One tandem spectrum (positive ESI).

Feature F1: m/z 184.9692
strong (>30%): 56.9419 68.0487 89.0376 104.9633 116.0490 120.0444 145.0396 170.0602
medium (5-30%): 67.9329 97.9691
No confident match or formula. Retention 29.5 min.

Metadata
Source: Pseudomonas aeruginosa
Acquired on: timsTOF Pro
Study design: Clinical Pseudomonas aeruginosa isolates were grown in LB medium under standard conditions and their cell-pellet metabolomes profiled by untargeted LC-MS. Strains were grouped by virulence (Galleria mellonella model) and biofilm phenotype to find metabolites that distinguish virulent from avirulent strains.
This injection: medium: LB medium; time: grown to OD600 about 2; extract: methanol; strain: isolate ESP046; method: reversed-phase C18 LC-MS, ESI positive, timsTOF Pro; material: bacterial cell pellet
Study: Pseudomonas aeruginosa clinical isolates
Tags: Pseudomonas aeruginosa
Accession: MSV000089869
